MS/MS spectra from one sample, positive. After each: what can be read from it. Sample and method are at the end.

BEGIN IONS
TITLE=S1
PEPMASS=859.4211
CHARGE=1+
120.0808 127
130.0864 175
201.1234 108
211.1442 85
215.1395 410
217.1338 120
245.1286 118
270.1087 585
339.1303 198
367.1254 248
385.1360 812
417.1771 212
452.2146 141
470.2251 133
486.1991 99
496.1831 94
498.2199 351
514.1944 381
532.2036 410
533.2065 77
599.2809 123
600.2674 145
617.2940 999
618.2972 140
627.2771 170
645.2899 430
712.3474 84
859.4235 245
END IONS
Ion formula probably C40H59N8O13+. Retention 217 s.
Peak assignments: 120.0808 C8H10N+; 130.0864 C6H12NO2+; 211.1442 C11H19N2O2+; 215.1395 C10H19N2O3+; 217.1338 C13H17N2O+; 245.1286 C14H17N2O2+; 859.4235 C40H59N8O13+ (precursor)

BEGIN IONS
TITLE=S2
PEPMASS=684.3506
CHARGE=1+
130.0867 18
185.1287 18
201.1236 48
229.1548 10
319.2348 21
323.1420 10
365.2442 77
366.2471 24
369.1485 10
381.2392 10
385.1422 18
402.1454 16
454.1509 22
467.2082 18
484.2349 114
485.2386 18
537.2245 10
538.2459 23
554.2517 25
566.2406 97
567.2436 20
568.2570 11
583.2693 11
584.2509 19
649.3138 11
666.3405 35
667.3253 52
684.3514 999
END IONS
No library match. Tentative formulas, best first: C36H50N3O10+ (96% of fragment height). Mass differences fit NH3 to 667.3253, H2O to 666.3405. Small ions: 130.0867 C6H12NO2+. Retention 218 s.

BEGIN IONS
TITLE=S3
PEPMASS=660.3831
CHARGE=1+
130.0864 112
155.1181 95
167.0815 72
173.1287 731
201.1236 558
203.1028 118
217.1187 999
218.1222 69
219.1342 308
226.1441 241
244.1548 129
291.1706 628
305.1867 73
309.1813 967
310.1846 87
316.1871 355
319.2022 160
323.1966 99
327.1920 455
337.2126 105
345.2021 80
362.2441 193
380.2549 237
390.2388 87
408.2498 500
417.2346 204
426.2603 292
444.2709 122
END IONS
Likely formula C30H53N5O11 ([M+H]+, ion C30H54N5O11+). Retention 219 s.
Peak assignments: 130.0864 C6H12NO2+; 155.1181 C8H15N2O+; 167.0815 C8H11N2O2+; 173.1287 C8H17N2O2+; 203.1028 C8H15N2O4+; 217.1187 C9H17N2O4+; 219.1342 C9H19N2O4+; 226.1441 C12H20NO3+; 291.1706 C16H23N2O3+; 305.1867 C17H25N2O3+; 309.1813 C16H25N2O4+; 316.1871 C14H26N3O5+; 319.2022 C18H27N2O3+; 323.1966 C17H27N2O4+; 327.1920 C16H27N2O5+; 337.2126 C18H29N2O4+; 345.2021 C16H29N2O6+; 362.2441 C20H32N3O3+; 380.2549 C20H34N3O4+; 390.2388 C21H32N3O4+; 408.2498 C21H34N3O5+; 426.2603 C21H36N3O6+; 444.2709 C21H38N3O7+

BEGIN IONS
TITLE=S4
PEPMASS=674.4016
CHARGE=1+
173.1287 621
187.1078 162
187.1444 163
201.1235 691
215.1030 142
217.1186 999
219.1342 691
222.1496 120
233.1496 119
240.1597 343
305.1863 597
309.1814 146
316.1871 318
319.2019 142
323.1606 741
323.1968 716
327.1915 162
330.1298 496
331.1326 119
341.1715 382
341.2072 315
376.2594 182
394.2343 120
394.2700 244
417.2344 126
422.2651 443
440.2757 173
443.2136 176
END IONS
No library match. Formula: undetermined. Retention 219 s.

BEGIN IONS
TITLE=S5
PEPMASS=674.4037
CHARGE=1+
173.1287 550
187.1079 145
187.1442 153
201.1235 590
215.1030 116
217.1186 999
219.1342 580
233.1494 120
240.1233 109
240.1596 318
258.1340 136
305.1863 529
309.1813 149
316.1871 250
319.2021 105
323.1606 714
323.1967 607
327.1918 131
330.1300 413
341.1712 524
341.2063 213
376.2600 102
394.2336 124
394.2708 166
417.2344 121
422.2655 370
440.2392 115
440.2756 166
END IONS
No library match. Formula: undetermined. Retention 220 s.

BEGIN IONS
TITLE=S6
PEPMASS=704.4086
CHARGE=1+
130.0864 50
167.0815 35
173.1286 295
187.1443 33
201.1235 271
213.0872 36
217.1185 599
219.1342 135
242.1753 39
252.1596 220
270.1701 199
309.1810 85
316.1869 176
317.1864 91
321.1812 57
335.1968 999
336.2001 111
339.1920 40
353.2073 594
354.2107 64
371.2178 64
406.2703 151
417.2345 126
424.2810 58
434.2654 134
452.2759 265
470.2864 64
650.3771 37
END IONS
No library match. Tentative formulas, best first: C32H58N5O12+ (100% of fragment height). Small ions: 173.1286 C8H17N2O2+, 130.0864 C6H12NO2+. Retention 221 s.

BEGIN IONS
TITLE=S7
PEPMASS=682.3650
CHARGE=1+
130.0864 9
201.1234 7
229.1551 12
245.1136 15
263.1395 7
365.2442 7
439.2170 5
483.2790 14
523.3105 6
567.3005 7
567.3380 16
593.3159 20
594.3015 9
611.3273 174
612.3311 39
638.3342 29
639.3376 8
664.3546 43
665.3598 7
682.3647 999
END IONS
Ion formula probably C30H53N5NaO11+. Another ion of the same compound would help confirm this. Retention 222 s.
Peak assignments: 130.0864 C6H12NO2+; 638.3342 C28H49N5NaO10+ (loss of C2H4O); 664.3546 C30H51N5NaO10+ (loss of H2O); 682.3647 C30H53N5NaO11+ (precursor)

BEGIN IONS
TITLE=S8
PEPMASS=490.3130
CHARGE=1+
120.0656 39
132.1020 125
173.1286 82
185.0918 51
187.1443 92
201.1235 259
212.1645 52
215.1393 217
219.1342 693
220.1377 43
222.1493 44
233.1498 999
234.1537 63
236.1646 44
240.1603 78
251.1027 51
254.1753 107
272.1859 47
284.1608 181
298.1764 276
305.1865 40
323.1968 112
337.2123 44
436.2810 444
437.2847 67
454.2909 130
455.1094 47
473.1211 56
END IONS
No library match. Tentative formulas, best first: C23H44N3O8+ (90% of fragment height). Mass differences fit 2 H2O to 454.2909, 3 H2O to 436.2810. Small ions: 173.1286 C8H17N2O2+, 132.1020 C6H14NO2+. Retention 223 s.

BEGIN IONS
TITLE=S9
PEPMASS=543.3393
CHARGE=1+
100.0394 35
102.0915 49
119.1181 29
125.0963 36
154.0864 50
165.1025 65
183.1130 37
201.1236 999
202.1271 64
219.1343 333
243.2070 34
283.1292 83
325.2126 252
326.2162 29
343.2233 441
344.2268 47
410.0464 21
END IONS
Ion formula probably C26H47N4O8+. Retention 224 s.
Peak assignments: 102.0915 C5H12NO+; 154.0864 C8H12NO2+; 165.1025 C9H13N2O+; 219.1343 C9H19N2O4+; 283.1292 C13H19N2O5+; 325.2126 C17H29N2O4+; 343.2233 C17H31N2O5+

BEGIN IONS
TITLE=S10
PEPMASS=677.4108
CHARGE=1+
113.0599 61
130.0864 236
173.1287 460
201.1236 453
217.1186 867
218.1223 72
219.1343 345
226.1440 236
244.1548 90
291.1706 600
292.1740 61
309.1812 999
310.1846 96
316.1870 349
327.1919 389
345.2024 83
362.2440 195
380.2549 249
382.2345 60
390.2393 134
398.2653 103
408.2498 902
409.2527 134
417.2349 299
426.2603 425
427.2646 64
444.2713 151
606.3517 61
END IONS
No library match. Formula: undetermined. Small ions: 130.0864 C6H12NO2+, 113.0599 C6H9O2+. Retention 224 s.

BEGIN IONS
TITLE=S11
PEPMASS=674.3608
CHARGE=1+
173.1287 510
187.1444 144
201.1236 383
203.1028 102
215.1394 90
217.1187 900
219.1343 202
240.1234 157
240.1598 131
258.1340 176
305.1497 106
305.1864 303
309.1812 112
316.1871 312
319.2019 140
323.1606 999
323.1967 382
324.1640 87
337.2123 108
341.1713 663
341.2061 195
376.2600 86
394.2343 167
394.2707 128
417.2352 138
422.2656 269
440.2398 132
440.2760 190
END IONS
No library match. Formula: undetermined. Retention 225 s.

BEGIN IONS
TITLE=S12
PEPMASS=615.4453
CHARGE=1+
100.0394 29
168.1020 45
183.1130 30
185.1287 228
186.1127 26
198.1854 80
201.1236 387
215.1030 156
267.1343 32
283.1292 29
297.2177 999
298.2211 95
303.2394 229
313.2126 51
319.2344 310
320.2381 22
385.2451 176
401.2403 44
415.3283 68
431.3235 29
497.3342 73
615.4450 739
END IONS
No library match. Formula: undetermined. Retention 226 s.

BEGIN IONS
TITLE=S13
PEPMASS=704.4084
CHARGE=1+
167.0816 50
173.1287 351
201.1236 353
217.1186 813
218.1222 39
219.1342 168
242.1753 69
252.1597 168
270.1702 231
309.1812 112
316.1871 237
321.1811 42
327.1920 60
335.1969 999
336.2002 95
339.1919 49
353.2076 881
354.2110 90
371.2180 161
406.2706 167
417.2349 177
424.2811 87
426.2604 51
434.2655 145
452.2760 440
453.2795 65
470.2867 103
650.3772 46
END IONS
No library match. Tentative formulas, best first: C32H58N5O12+ (100% of fragment height). Small ions: 167.0816 C8H11N2O2+. Retention 227 s.

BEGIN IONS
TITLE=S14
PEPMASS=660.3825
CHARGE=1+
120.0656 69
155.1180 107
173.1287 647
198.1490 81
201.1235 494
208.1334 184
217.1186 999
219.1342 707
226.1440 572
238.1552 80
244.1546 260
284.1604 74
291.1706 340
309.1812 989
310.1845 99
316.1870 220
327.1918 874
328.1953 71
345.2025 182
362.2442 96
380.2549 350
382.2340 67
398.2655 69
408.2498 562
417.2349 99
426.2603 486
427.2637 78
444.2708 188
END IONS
Likely formula C30H53N5O11 ([M+H]+, ion C30H54N5O11+). Retention 227 s.
Peak assignments: 120.0656 C4H10NO3+; 155.1180 C8H15N2O+; 173.1287 C8H17N2O2+; 198.1490 C11H20NO2+; 208.1334 C12H18NO2+; 217.1186 C9H17N2O4+; 219.1342 C9H19N2O4+; 226.1440 C12H20NO3+; 238.1552 C12H20N3O2+; 284.1604 C13H22N3O4+; 291.1706 C16H23N2O3+; 309.1812 C16H25N2O4+; 316.1870 C14H26N3O5+; 327.1918 C16H27N2O5+; 345.2025 C16H29N2O6+; 362.2442 C20H32N3O3+; 380.2549 C20H34N3O4+; 382.2340 C19H32N3O5+; 398.2655 C20H36N3O5+; 408.2498 C21H34N3O5+; 426.2603 C21H36N3O6+; 444.2708 C21H38N3O7+

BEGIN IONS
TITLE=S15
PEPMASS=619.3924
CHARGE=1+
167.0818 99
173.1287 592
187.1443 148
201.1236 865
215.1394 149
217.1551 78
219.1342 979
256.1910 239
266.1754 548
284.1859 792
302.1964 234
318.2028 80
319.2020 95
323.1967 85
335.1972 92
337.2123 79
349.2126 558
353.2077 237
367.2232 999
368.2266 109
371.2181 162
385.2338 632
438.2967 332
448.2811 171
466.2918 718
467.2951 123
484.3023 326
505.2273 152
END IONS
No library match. Formula: undetermined. Retention 228 s.

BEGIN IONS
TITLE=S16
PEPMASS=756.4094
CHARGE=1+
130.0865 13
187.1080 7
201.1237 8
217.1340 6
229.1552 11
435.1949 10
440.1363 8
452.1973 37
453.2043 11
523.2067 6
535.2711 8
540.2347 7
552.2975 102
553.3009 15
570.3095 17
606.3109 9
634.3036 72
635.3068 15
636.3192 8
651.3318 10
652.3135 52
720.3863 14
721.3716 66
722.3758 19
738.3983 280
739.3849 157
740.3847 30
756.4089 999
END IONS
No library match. Tentative formulas, best first: C43H59NNaO9+ (92% of fragment height). Mass differences fit NH3 to 739.3849, H2O to 738.3983, H2O + NH3 to 721.3716. Retention 231 s.

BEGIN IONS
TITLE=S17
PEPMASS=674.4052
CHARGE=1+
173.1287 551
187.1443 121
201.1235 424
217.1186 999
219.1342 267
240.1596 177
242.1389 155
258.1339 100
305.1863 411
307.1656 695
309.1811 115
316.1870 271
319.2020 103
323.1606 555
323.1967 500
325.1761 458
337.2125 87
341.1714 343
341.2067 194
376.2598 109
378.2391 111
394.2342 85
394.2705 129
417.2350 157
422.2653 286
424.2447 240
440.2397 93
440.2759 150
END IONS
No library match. Formula: undetermined. Retention 231 s.

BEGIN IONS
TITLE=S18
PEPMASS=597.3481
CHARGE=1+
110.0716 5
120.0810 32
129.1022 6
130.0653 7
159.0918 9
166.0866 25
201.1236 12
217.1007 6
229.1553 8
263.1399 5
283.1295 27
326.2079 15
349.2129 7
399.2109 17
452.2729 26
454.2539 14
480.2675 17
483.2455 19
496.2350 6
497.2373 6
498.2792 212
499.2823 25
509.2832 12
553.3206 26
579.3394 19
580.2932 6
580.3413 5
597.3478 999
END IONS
Ion formula probably C27H50N4NaO9+. Retention 231 s.
Peak assignments: 120.0810 C8H10N+; 159.0918 C10H11N2+; 166.0866 C9H12NO2+; 452.2729 C21H39N3NaO6+; 480.2675 C22H39N3NaO7+; 579.3394 C27H48N4NaO8+ (loss of H2O); 597.3478 C27H50N4NaO9+ (precursor)

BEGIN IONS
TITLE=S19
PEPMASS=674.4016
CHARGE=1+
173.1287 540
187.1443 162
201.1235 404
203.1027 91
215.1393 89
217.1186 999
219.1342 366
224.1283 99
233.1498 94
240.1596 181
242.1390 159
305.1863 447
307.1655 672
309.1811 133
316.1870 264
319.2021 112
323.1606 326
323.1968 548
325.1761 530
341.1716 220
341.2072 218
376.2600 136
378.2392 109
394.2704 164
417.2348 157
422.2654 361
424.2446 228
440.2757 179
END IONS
Likely formula C31H55N5O11 ([M+H]+, ion C31H56N5O11+). Retention 232 s.
Peak assignments: 173.1287 C8H17N2O2+; 187.1443 C9H19N2O2+; 203.1027 C8H15N2O4+; 215.1393 C10H19N2O3+; 217.1186 C9H17N2O4+; 219.1342 C9H19N2O4+; 224.1283 C12H18NO3+; 233.1498 C10H21N2O4+; 240.1596 C13H22NO3+; 305.1863 C17H25N2O3+; 307.1655 C16H23N2O4+; 309.1811 C16H25N2O4+; 316.1870 C14H26N3O5+; 319.2021 C18H27N2O3+; 323.1606 C16H23N2O5+; 323.1968 C17H27N2O4+; 325.1761 C16H25N2O5+; 341.1716 C16H25N2O6+; 341.2072 C17H29N2O5+; 376.2600 C21H34N3O3+; 378.2392 C20H32N3O4+; 394.2704 C21H36N3O4+; 422.2654 C22H36N3O5+; 424.2446 C21H34N3O6+; 440.2757 C22H38N3O6+

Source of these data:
Organism or sample type: Streptomyces sp.
Acquired on: Q Exactive
This injection: time: 14 days; method: C18 reversed phase, positive mode DDA, Q Exactive; material: culture extract; extract: methanol; medium: ISP-2 agar
Study: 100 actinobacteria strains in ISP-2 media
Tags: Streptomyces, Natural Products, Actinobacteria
